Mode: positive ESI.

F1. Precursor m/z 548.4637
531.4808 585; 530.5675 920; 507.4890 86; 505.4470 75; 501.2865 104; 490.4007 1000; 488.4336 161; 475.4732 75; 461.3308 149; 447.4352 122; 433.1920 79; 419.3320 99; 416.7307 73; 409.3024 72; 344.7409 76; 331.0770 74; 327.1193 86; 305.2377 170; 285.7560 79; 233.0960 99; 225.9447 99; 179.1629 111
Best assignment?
Tentative composition C34H62NO4+. This scan alone may not settle the call. Retention 80.2 min.

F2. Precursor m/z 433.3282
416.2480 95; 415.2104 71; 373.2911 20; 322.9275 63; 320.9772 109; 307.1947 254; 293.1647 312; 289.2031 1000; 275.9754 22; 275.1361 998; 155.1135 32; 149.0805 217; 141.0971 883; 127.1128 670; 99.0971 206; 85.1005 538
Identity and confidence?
Tentative composition C27H45O4+. Much of the strong signal is not assigned to this ion. Retention 80.2 min.

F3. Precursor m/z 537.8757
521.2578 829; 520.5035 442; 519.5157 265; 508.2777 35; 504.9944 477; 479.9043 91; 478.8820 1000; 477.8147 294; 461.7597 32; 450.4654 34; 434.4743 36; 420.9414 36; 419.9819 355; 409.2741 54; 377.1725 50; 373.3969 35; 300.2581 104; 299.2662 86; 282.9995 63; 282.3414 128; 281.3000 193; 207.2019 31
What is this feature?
Likely inorganic or metal-containing ion. This scan alone may not settle the call. (p = 0.78). Retention 80.1 min.

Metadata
Source: Homo sapiens
Acquired on: LTQ Orbitrap Velos
Study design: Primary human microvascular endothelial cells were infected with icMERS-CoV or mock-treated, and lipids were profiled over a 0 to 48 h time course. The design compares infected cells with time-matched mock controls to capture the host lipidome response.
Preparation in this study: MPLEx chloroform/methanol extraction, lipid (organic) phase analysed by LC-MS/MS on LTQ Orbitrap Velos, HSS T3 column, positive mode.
Sample metadata: method: lipidomics, positive mode, HSS T3 column, LTQ Orbitrap Velos; material: primary human microvascular endothelial cells; treatment: icMERS-CoV infection; extract: MPLEx chloroform phase (lipids); time: 48 h
Data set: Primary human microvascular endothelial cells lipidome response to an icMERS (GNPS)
Keywords: omics, lipidomics, MERS-CoV
